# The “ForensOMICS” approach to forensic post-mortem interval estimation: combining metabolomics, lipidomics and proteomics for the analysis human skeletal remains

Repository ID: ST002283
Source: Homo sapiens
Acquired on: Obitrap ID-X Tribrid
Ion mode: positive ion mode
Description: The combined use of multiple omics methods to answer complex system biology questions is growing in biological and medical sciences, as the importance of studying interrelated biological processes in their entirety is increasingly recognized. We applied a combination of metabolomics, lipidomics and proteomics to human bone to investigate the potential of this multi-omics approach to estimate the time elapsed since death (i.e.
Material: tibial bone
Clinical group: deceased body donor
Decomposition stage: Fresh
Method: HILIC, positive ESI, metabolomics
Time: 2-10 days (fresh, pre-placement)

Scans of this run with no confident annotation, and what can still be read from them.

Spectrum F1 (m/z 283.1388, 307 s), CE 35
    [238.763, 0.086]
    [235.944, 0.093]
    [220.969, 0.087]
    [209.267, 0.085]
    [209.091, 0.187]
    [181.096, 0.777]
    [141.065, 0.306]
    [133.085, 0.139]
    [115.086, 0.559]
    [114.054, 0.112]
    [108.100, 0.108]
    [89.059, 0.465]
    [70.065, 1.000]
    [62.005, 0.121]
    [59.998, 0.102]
Best ion formula, uncertain: C12H19N4O4+. Confidence 0.61. The spectrum may be mixed.
Fragment ions: 70.065 C4H8N+; 89.059 C4H9O2+; 114.054 C5H8NO2+; 115.086 C5H11N2O+; 133.085 C6H13O3+; 141.065 C6H9N2O2+; 181.096 C9H13N2O2+; 209.091 C10H13N2O3+

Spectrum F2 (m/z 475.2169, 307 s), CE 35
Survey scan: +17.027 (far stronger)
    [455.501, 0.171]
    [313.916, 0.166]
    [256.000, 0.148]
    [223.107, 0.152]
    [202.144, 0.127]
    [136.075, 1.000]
Best ion formula, uncertain: C23H31N4O7+. Confidence 0.78.
Fragment ions: 136.075 C8H10NO+; 223.107 C11H15N2O3+

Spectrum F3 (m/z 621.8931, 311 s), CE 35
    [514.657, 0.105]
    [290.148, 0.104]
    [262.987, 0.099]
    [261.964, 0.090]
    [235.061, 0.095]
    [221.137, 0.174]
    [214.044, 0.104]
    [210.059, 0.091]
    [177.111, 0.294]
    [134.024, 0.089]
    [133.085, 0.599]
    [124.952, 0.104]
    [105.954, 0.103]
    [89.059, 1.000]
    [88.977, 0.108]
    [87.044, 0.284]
Formula: undetermined. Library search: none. The spectrum may be mixed.

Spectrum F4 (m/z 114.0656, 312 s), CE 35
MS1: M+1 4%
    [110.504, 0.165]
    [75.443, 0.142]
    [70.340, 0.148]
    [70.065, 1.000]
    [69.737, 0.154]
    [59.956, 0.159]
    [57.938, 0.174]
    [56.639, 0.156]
Ion formula C4H8N3O+; adduct and structure open. May be an in-source fragment. Much of the strong signal is not assigned to this ion.

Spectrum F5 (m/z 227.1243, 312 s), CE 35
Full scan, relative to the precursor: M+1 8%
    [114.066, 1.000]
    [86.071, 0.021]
Ion formula C8H15N6O2+; adduct and structure open. Confidence 0.99.
Fragment ions: 114.066 C4H8N3O+

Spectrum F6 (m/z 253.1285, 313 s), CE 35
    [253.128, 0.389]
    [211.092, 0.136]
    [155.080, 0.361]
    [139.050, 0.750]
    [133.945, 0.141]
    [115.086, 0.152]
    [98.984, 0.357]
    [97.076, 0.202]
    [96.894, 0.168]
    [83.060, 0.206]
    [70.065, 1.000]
Best ion formula, uncertain: C11H17N4O3+. Confidence 0.79.
Fragment ions: 70.065 C4H8N+; 83.060 C4H7N2+; 97.076 C5H9N2+; 115.086 C5H11N2O+; 139.050 C6H7N2O2+; 155.080 C7H11N2O2+; 253.128 C11H17N4O3+ (precursor)
Structure candidates for C11H16N4O3 [M+H]+, most likely first: Cc1cc(NC(=O)CNC(=O)C2CCCN2)no1, p=32%; not listed, p=68%

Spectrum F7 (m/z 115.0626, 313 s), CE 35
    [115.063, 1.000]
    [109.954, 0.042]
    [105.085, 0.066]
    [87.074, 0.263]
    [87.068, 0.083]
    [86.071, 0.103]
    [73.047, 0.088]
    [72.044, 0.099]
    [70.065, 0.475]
Formula: undetermined. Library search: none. The spectrum may be mixed.

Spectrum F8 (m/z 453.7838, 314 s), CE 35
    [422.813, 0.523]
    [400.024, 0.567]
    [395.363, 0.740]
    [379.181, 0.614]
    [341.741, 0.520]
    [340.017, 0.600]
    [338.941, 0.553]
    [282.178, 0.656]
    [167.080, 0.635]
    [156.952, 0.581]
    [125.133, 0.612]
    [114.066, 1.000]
Likely inorganic or metal-containing ion. This scan alone may not settle the call. Confidence 0.78.

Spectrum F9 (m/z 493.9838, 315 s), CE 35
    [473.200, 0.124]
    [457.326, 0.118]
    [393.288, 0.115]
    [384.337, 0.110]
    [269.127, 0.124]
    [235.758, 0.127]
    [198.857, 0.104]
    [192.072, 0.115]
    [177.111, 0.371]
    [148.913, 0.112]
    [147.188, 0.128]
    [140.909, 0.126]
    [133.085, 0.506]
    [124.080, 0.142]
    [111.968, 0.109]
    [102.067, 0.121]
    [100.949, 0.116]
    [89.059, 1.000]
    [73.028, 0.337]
Formula: undetermined. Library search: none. The spectrum may be mixed.

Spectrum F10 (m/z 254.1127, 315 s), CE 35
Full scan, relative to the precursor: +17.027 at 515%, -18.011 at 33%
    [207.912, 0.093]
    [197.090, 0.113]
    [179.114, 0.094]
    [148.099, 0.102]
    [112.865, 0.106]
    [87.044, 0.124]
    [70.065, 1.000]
Best ion formula, uncertain: C11H16N3O4+. Confidence 0.51.
Fragment ions: 70.065 C4H8N+; 87.044 C4H7O2+; 148.099 C9H12N2+•; 197.090 C9H13N2O3+

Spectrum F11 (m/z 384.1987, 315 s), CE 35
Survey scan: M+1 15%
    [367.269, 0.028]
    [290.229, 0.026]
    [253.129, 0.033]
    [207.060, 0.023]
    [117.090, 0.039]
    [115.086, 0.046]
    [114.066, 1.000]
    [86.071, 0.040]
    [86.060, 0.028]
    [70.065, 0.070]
Formula: undetermined. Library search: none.

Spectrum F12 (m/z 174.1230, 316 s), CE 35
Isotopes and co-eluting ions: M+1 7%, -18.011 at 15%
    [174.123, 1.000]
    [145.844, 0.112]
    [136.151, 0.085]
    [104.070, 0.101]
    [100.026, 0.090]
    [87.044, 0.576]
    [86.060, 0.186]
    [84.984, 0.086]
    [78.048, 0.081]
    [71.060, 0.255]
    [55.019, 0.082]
Ion C7H16N3O2+, likely [M+H]+ of C7H15N3O2; structure open. Confidence 0.87.
Fragment ions: 71.060 C3H7N2+; 86.060 C4H8NO+; 87.044 C4H7O2+; 104.070 C4H10NO2+; 174.123 C7H16N3O2+ (precursor)
Structure candidates for C7H15N3O2 [M+H]+, most likely first: 4-[[amino(dimethylamino)methylidene]amino]butanoic acid, CN(C)C(N)=NCCCC(=O)O, p=13%; not listed, p=87%

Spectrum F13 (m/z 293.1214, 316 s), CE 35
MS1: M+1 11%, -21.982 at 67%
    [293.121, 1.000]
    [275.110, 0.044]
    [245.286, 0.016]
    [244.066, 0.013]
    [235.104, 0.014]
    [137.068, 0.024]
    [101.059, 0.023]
Best ion formula, uncertain: C11H18N4NaO4+. This ion alone may not settle the call. Confidence 0.86.
Fragment ions: 101.059 C5H9O2+; 137.068 C5H10N2NaO+; 235.104 C10H16N2NaO3+; 275.110 C11H16N4NaO3+; 293.121 C11H18N4NaO4+ (precursor)

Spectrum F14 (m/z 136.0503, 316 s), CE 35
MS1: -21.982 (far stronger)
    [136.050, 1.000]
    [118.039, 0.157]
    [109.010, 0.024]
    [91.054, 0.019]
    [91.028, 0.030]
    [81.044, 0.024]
Ion C6H6N3O+, likely [M+H]+ of C6H5N3O; structure open. Confidence 0.72.
Fragment ions: 81.044 C4H5N2+; 91.028 C5H3N2+; 118.039 C6H4N3+; 136.050 C6H6N3O+ (precursor)
Structure candidates for C6H5N3O [M+H]+, most likely first: 1H-pyrrolo[3,2-c][1,2]oxazol-6-ylmethanimine, N=Cc1cnc2co[nH]c1-2, p=28%; 1H-Imidazo[4,5-c]pyridin-4-ol, O=c1[nH]ccc2[nH]cnc12, p=10%; 7H-[1,2]oxazolo[3,4-b]pyridin-3-imine, N=c1onc2[nH]cccc1-2, p=8%; not listed, p=54%

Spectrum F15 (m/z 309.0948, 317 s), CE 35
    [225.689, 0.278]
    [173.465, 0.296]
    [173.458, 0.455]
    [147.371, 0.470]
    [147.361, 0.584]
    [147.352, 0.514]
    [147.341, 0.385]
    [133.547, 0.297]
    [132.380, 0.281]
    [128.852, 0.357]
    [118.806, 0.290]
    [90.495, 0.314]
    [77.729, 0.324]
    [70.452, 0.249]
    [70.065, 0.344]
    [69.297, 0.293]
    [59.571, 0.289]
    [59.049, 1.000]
Ion formula C11H18KN4O4+; adduct and structure open. This ion alone may not settle the call. Much of the strong signal is not assigned to this ion.
